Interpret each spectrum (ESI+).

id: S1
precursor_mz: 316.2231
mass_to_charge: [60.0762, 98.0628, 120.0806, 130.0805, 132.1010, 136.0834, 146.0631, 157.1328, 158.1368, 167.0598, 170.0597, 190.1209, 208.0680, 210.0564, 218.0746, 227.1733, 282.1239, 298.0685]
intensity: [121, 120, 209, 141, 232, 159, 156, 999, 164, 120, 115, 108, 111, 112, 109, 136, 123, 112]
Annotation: Best ion formula, uncertain: C15H30N3O4+. A better scan would help confirm this. It comes off at 3.5 min.

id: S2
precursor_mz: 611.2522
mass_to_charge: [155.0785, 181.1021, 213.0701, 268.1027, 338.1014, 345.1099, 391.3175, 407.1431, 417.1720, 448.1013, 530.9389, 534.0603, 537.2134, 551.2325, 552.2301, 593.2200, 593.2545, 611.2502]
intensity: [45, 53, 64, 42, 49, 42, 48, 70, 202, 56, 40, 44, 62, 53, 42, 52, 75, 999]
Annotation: Losses from the precursor: C2H4O2 to 551.2325. No confident formula. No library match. It comes off at 3.5 min.

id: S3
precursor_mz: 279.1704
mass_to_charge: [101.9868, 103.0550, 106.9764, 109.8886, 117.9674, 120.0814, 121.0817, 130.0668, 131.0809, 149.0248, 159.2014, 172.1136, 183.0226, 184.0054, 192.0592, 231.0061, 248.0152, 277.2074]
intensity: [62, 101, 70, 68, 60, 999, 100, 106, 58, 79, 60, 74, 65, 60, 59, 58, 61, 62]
assignment: [null, "C8H7+ (C7H16N2O3 lost)", null, null, null, "C8H10N+ (C7H13NO3 lost)", null, null, "C5H11N2O2+ (C10H12O lost)", null, null, null, null, null, null, null, null, null]
Annotation: Ion C15H23N2O3+, likely [M+H]+ of C15H22N2O3; structure open. Likely class: Carboxylic acids and derivatives. It comes off at 3.6 min.

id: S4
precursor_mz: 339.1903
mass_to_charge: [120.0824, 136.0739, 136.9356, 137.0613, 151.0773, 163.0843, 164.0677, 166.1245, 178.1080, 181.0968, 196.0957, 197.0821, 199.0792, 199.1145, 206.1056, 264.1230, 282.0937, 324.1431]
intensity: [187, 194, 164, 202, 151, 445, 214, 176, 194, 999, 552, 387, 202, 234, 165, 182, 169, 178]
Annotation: No confident formula. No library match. It comes off at 3.7 min.

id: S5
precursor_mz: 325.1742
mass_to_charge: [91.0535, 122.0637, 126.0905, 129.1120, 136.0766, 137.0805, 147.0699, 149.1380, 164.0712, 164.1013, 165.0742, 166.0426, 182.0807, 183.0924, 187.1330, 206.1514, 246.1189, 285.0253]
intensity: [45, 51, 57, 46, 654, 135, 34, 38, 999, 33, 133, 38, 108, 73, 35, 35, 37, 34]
assignment: ["C7H7+", null, "C7H12NO+ (C9H13NO4 lost)", null, "C8H10NO+ (C8H15NO4 lost)", null, null, null, "C9H10NO2+ (C7H15NO3 lost)", null, null, null, "C9H12NO3+ (C7H13NO2 lost)", null, null, null, null, null]
Annotation: Best ion formula, uncertain: C16H25N2O5+. The call may need more than this one scan. It comes off at 3.7 min.

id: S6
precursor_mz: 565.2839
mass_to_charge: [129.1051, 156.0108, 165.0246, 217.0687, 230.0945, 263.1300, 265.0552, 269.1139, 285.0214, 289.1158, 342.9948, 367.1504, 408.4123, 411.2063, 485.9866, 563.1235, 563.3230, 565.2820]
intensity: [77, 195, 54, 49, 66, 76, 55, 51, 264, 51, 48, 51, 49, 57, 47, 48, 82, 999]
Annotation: Best ion formula, uncertain: C24H46NaO13+. Another ion of the same compound would help confirm this. It comes off at 3.8 min.

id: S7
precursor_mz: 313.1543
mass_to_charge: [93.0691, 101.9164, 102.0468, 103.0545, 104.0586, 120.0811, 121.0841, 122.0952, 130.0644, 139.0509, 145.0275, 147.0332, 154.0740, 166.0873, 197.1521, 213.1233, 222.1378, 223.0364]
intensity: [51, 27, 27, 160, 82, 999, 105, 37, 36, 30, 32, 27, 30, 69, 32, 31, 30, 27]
assignment: ["C7H9+", null, null, "C8H7+", null, "C8H10N+ (C10H11NO3 lost)", null, null, null, null, null, null, null, "C9H12NO2+ (C9H9NO lost)", null, null, null, null]
Annotation: Tentatively Phe-Phe, NC(Cc1ccccc1)C(=O)NC(Cc1ccccc1)C(=O)O or a related isomer (C18H20N2O3, [M+H]+). Likely class: Carboxylic acids and derivatives. It comes off at 3.8 min.
Structure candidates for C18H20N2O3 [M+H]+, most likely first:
Phe-Phe, NC(Cc1ccccc1)C(=O)NC(Cc1ccccc1)C(=O)O, p=0.56
Cc1ccc(NC(=O)NC(Cc2ccccc2)C(=O)O)cc1C, p=0.03
something else, p=0.41

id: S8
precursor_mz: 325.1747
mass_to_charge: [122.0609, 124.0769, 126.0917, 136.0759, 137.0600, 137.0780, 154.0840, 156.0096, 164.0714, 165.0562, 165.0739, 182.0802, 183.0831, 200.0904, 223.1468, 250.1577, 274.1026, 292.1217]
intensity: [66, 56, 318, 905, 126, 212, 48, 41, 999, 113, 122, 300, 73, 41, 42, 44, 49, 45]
assignment: ["C7H8NO+", null, "C7H12NO+ (C9H13NO4 lost)", "C8H10NO+ (C8H15NO4 lost)", "C8H9O2+ (C8H16N2O3 lost)", null, null, null, "C9H10NO2+ (C7H15NO3 lost)", null, null, null, null, null, null, null, null, null]
Annotation: Best ion formula, uncertain: C16H25N2O5+. The call may need more than this one scan. It comes off at 3.8 min.

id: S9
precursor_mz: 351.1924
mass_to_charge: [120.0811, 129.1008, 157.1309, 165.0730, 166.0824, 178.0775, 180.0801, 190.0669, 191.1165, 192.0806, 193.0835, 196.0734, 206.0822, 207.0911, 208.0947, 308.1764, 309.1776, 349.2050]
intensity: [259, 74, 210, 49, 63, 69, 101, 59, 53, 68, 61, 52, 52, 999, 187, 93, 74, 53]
assignment: ["C8H10N+", null, null, null, null, null, "C13H10N+ (C6H13N5O lost)", null, null, "C14H10N+ (C5H13N5O lost)", "C7H9N6O+ (C12H14 lost)", null, null, "C14H11N2+ (C5H12N4O lost)", null, null, null, null]
Annotation: Best ion formula, uncertain: C19H23N6O+. It comes off at 3.8 min.
Structure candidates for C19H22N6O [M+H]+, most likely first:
CC(C)C(NCc1ccc(-c2ccccc2-c2nn[nH]n2)cc1)C(N)=O (in silico), p=0.11
CCC(=O)N(CCN)Cc1ccc(-c2ccccc2-c2nn[nH]n2)cc1, p=0.06
something else, p=0.83

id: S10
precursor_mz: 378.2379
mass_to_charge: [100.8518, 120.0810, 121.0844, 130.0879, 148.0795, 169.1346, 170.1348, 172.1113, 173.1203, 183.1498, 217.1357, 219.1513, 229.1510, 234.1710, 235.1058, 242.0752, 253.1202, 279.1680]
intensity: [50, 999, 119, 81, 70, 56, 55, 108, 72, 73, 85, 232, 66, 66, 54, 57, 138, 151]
assignment: [null, "C8H10N+", null, null, null, "C9H17N2O+", null, "C12H14N+", null, "C10H19N2O+ (C10H13NO3 lost)", null, null, null, "C11H24NO4+ (C9H8N2 lost)", null, null, null, null]
Annotation: Ion C20H32N3O4+, likely [M+H]+ of C20H31N3O4; structure open. It comes off at 4.2 min.
Structure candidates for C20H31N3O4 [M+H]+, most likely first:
Phe-Val-Ile, CCC(C)C(NC(=O)C(NC(=O)C(N)Cc1ccccc1)C(C)C)C(=O)O, p=0.21
Phe-Val-Leu, CC(C)CC(NC(=O)C(NC(=O)C(N)Cc1ccccc1)C(C)C)C(=O)O, p=0.09
Val-Phe-Ile, CCC(C)C(NC(=O)C(Cc1ccccc1)NC(=O)C(N)C(C)C)C(=O)O, p=0.08
Leu-Phe-Val, CC(C)CC(N)C(=O)NC(Cc1ccccc1)C(=O)NC(C(=O)O)C(C)C, p=0.06
Val-Phe-Leu, CC(C)CC(NC(=O)C(Cc1ccccc1)NC(=O)C(N)C(C)C)C(=O)O, p=0.05
something else, p=0.51

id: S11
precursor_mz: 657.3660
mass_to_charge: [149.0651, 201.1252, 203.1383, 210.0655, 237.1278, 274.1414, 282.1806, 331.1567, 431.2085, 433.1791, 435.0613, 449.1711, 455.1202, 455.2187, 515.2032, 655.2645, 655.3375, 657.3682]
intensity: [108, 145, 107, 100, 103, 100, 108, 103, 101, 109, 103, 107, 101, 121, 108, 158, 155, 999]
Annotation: Composition C28H58NaO15+; not identified further. Another ion of the same compound would help confirm this. It comes off at 4.2 min.

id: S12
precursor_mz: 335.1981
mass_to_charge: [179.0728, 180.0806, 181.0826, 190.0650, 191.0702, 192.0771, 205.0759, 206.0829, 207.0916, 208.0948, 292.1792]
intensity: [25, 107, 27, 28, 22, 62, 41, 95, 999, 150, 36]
assignment: [null, "C13H10N+ (C6H13N5 lost)", null, null, null, null, "C14H9N2+ (C5H14N4 lost)", null, "C14H11N2+ (C5H12N4 lost)", null, null]
Annotation: Likely CN1CCN(Cc2ccc(-c3ccccc3-c3nn[nH]n3)cc2)CC1 (C19H22N6, [M+H]+). Likely class: Benzene and substituted derivatives. It comes off at 4.6 min.
Structure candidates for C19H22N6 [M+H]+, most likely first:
CN1CCN(Cc2ccc(-c3ccccc3-c3nn[nH]n3)cc2)CC1, p=0.75
CCCCC(N)=NCc1ccc(-c2ccccc2-c2nn[nH]n2)cc1, p=0.03
something else, p=0.22

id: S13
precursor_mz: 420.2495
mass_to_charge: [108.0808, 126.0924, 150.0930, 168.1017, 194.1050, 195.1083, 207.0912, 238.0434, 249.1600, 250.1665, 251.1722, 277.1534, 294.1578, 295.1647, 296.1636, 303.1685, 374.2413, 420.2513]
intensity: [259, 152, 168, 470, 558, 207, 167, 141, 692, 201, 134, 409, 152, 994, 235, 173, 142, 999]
assignment: ["C7H10N+", "C7H12NO+", null, "C9H14NO2+", "C10H14N2O2+•", null, "C14H11N2+", null, "C14H21N2O2+ (C8H13NO3 lost)", null, null, null, "C15H22N2O4+•", "C15H23N2O4+ (C7H11NO lost)", "C19H22NO2+ (C3H12N2O3 lost)", null, null, "C22H34N3O5+ precursor"]
Annotation: Best ion formula, uncertain: C22H34N3O5+. It comes off at 4.7 min.

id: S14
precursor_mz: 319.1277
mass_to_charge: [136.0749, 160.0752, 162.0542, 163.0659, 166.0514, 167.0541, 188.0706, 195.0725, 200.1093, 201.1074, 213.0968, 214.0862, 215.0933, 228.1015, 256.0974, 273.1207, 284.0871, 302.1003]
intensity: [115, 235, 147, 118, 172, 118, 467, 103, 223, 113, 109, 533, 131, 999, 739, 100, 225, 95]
assignment: ["C8H10NO+ (C8H9NO4 lost)", "C10H10NO+ (C6H9NO4 lost)", "C9H8NO2+ (C7H11NO3 lost)", null, null, null, "C11H10NO2+ (C5H9NO3 lost)", null, null, null, null, "C13H12NO2+ (C3H7NO3 lost)", "C13H13NO2+•", "C14H14NO2+ (C2H5NO3 lost)", "C15H14NO3+ (CH5NO2 lost)", null, null, null]
Annotation: Best ion formula, uncertain: C16H19N2O5+. A better scan would help confirm this. It comes off at 4.8 min.

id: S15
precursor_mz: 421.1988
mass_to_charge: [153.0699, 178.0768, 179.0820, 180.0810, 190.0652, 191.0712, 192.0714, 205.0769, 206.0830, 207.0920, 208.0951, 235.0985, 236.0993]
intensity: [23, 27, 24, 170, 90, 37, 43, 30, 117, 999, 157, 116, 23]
assignment: [null, null, null, "C13H10N+", "C14H8N+", null, null, null, null, "C14H11N2+", null, "C14H11N4+ (C8H14N2O3 lost)", null]
Annotation: Ion C22H25N6O3+, likely [M+H]+ of C22H24N6O3; structure open. It comes off at 4.9 min.

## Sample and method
Species: Homo sapiens
Mass spectrometer: maXis
Study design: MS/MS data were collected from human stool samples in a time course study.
Sample: method: maXis instrument, MS/MS; material: stool
Data set: Human Stool Study from Human Stool
